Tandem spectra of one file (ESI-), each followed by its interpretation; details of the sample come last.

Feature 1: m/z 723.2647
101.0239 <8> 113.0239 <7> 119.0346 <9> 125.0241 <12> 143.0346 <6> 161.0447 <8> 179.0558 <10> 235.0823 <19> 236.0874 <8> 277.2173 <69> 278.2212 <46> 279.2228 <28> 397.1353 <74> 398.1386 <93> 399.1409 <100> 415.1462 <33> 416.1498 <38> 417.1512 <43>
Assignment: Small ions: 113.0239 C5H5O3-, 101.0239 C4H5O3-. No formula scored well. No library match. The spectrum may be mixed. Retention time: 6.3 min. Collision energy 30.

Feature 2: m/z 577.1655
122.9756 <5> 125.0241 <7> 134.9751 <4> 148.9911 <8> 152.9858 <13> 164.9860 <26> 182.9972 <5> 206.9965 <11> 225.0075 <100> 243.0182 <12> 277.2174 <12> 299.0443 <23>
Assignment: Candidate ion formulas, none certain: C19H34N2O16P- 0.25; C30H29N2O8S- 0.15. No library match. The spectrum may be mixed. Retention time: 6.7 min. Collision energy 30.

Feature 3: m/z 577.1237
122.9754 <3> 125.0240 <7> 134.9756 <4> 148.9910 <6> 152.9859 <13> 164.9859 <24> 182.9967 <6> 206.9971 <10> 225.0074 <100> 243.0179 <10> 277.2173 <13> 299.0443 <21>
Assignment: Candidate ion formulas, none certain: C23H29O15S- 0.93. The first would be C23H30O15S as [M-H]-. Assuming C23H29O15S-: assigned ions: 299.0443 C9H15O9S-, 243.0179 C6H11O8S-, 225.0074 C6H9O7S-, 206.9971 C6H7O6S-, 182.9967 C4H7O6S-, 164.9859 C4H5O5S-, 152.9859 C3H5O5S-, 148.9910 C4H5O4S-, 125.0240 C6H5O3-. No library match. The spectrum may be mixed. Retention time: 6.7 min. Collision energy 30.

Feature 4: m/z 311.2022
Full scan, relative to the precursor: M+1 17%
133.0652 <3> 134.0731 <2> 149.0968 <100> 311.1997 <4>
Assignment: C21H27O2-; most likely C21H28O2 as [M-H]-. No structure assigned. Class: Benzene and substituted derivatives. Retention time: 6.4 min. Collision energy 30.
Peaks:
  149.0968 C10H13O-
  311.1997 C21H27O2- precursor

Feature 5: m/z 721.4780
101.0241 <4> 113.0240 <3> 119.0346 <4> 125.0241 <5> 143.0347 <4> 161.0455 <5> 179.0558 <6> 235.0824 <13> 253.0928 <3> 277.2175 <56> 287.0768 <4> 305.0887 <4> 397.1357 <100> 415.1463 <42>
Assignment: Candidate ion formulas, none certain: C36H70N2O10P- 0.17. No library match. The spectrum may be mixed. Retention time: 6.2 min. Collision energy 30.

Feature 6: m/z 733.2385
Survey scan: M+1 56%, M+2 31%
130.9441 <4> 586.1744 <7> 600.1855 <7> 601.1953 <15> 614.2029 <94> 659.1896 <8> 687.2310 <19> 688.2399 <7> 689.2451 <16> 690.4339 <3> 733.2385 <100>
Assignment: Mass differences fit CO2 to 689.2451, CH2O2 to 687.2310, C5H8O4 to 601.1953. Candidate ion formulas, none certain: C35H42ClN2O13- 0.08. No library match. Retention time: 6.4 min. Collision energy 30.

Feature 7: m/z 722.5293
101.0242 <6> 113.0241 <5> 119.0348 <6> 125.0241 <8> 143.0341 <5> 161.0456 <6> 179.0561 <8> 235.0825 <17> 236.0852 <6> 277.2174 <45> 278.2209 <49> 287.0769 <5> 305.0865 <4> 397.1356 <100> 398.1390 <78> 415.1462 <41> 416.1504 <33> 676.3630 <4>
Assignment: Reads as multiply charged ion. Another ion of the same compound would help confirm this. The spectrum may be mixed. Retention time: 6.3 min. Collision energy 30.

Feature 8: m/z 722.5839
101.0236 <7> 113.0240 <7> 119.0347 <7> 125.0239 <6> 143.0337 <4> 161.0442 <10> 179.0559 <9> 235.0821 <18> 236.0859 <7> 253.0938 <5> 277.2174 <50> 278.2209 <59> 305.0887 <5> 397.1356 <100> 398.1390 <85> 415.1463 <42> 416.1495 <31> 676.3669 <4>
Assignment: Small ions: 113.0240 C5H5O3-, 101.0236 C4H5O3-. No formula scored well. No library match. The spectrum may be mixed. Retention time: 6.4 min. Collision energy 30.

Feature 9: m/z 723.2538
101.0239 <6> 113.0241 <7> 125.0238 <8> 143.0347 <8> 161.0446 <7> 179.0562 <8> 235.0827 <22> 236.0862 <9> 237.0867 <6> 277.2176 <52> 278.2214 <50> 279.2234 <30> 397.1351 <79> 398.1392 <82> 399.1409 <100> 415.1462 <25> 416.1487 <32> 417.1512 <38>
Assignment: Small ions: 113.0241 C5H5O3-, 101.0239 C4H5O3-. No formula scored well. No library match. The spectrum may be mixed. Retention time: 6.3 min. Collision energy 30.

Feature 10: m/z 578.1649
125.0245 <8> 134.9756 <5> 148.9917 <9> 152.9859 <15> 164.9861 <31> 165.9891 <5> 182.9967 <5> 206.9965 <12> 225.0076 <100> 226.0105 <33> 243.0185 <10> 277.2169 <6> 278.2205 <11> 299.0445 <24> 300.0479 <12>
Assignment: Small ions: 125.0245 C6H5O3-. Candidate ion formulas, none certain: C22H32N3O13S- 0.12. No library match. The spectrum may be mixed. Retention time: 6.8 min. Collision energy 30.

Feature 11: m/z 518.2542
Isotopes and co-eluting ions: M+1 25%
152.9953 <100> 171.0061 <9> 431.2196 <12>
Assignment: Lipid LPS 18:3 (C24H42NO9P, [M-H]-); chains and positions are not fixed. Retention time: 6.7 min. Collision energy 30.
Peaks:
  152.9953 C3H6O5P-
  171.0061 C3H8O6P-
  431.2196 C21H36O7P- (loss of C3H5NO2)

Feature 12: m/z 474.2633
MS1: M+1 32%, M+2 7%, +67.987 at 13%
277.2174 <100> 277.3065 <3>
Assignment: Probably LPE 18:3, C23H42NO7P, as [M-H]-. Retention time: 6.4 min. Collision energy 30.
Peaks:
  277.2174 C18H29O2-

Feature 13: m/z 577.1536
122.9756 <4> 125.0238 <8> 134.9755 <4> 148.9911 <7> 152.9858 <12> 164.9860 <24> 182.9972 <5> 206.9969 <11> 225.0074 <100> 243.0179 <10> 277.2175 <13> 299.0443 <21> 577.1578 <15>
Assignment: Candidate ion formulas, none certain: C31H29O9S- 0.49. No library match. The spectrum may be mixed. Retention time: 6.7 min. Collision energy 30.

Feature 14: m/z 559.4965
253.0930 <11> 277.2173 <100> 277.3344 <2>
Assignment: Reads as multiply charged ion. Another ion of the same compound would help confirm this. The spectrum may be mixed. Retention time: 6.5 min. Collision energy 30.

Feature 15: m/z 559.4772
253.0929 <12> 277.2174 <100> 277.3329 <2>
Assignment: C36H63O4-; most likely C36H64O4 as [M-H]-. No structure assigned. This scan alone may not settle the call. The spectrum may be mixed. Retention time: 6.6 min. Collision energy 30.
Possible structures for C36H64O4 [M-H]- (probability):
  CCC=CCC=CCC=CCCCCCCCC(=O)OC(CCCCCCCCCCCCCCC)CC(=O)O (23%)
  CCC=CCC=CCC=CCCCCCCCC(=O)OC(CCCCCC)CCCCCCCCCCC(=O)O (4%)
  CCC=CCC=CCC=CCCCCCCCC(=O)OC(CCCCCCCCC)CCCCCCCC(=O)O (4%)
  none of these (69%)
Peaks:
  277.2174 C18H29O2-

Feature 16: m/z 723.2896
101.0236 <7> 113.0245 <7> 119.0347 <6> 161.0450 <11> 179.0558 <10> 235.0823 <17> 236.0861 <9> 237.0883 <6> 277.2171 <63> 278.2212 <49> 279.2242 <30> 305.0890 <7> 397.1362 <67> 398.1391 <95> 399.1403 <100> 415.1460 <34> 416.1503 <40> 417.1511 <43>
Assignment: Small ions: 113.0245 C5H5O3-, 101.0236 C4H5O3-. No formula scored well. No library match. The spectrum may be mixed. Retention time: 6.3 min. Collision energy 30.

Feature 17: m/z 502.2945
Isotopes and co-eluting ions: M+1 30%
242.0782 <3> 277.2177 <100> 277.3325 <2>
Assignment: Best ion formula, uncertain: C25H45NO7P-. This scan alone may not settle the call. Retention time: 6.5 min. Collision energy 30.
Possible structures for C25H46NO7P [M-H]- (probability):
  CCC=CCC=CCC=CCCCCCCCC(=O)OCC(O)COP(=O)(O)OCCN(C)C (25%)
  none of these (75%)
Peaks:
  277.2177 C18H29O2-

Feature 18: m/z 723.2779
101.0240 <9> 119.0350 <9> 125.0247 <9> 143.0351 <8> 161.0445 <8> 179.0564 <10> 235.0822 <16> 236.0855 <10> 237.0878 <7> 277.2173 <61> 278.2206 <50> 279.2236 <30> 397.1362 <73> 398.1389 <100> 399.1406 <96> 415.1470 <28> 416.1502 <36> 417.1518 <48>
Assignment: Small ions: 125.0247 C6H5O3-, 101.0240 C4H5O3-. No formula scored well. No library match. The spectrum may be mixed. Retention time: 6.2 min. Collision energy 30.

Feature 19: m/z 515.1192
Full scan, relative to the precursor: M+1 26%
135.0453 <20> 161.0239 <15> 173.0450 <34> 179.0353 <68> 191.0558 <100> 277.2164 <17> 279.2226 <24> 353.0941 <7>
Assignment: [M-H]- of C25H24O12; best candidate, uncertain: 3,4-di-O-caffeoylquinic acid, O=C(C=Cc1ccc(O)c(O)c1)OC1CC(O)(C(=O)O)CC(O)C1OC(=O)C=Cc1ccc(O)c(O)c1. Retention time: 6.6 min. Collision energy 30.
Possible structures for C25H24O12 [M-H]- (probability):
  3,4-di-O-caffeoylquinic acid, O=C(C=Cc1ccc(O)c(O)c1)OC1CC(O)(C(=O)O)CC(O)C1OC(=O)C=Cc1ccc(O)c(O)c1 (69%)
  Isochlorogenic acid A, O=C(C=Cc1ccc(O)c(O)c1)OC1CC(O)(C(=O)O)CC(OC(=O)C=Cc2ccc(O)c(O)c2)C1O (5%)
  none of these (26%)
Peaks:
  135.0453 C8H7O2-
  161.0239 C9H5O3-
  173.0450 C7H9O5-
  179.0353 C9H7O4-
  191.0558 C7H11O6-

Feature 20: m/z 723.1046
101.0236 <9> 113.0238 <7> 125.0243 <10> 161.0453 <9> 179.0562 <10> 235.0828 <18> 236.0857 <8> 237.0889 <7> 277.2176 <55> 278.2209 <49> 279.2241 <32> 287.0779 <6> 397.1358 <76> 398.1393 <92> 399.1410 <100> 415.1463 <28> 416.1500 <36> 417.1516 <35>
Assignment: Small ions: 125.0243 C6H5O3-, 113.0238 C5H5O3-, 101.0236 C4H5O3-. No formula scored well. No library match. The spectrum may be mixed. Retention time: 6.2 min. Collision energy 30.

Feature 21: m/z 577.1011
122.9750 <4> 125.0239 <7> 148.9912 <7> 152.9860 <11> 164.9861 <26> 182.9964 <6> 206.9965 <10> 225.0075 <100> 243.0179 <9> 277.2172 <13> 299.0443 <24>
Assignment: Candidate ion formulas, none certain: C26H25O13S- 0.12. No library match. The spectrum may be mixed. Retention time: 6.7 min. Collision energy 30.

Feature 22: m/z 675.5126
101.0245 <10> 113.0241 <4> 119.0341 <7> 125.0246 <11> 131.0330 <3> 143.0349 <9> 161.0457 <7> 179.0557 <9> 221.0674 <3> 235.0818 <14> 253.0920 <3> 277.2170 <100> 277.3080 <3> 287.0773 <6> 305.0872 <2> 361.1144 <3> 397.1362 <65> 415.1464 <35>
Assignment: Small ions: 125.0246 C6H5O3-, 101.0245 C4H5O3-. No formula scored well. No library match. The spectrum may be mixed. Retention time: 6.3 min. Collision energy 30.

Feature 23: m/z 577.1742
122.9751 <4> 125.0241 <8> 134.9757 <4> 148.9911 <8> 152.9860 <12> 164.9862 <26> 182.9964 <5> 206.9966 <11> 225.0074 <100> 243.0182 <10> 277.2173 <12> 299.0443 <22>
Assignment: Candidate ion formulas, none certain: C28H33O11S- 0.24. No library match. The spectrum may be mixed. Retention time: 6.7 min. Collision energy 30.

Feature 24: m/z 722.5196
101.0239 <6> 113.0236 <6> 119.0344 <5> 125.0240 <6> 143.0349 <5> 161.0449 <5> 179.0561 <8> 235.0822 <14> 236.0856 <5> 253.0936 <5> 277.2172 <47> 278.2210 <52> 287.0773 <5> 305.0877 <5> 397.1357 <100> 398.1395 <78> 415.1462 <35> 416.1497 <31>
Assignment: Small ions: 113.0236 C5H5O3-, 101.0239 C4H5O3-. No formula scored well. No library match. The spectrum may be mixed. Retention time: 6.3 min. Collision energy 30.

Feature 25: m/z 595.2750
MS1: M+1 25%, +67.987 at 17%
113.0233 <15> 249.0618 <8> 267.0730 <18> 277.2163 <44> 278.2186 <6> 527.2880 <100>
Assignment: C28H44NaO12-; most likely C27H44O10 as [M-H+HCOONa]-. No structure assigned. Another ion of the same compound would help confirm this. Retention time: 6.4 min. Collision energy 30.
Peaks:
  113.0233 C5H5O3-
  249.0618 C9H13O8-
  267.0730 C9H15O9-
  277.2163 C18H29O2-
  527.2880 C27H43O10- (loss of CHNaO2)

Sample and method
Species: Ipomoea batatas
Instrument: Shimadzu LCMS-9030
Sample: material: leaves; strain: Jane; extract: 80% methanol; method: reversed-phase C18, negative mode, Shimadzu LCMS-9030 qTOF; chromatography: Reversed phase; Shim pack Velox C18 (100 x 2.1 mm, 2.7 um)
Study: Metabolomic profiles of sweet potato (Ipomoea batatas) cultivars: Insights into biochemical differences
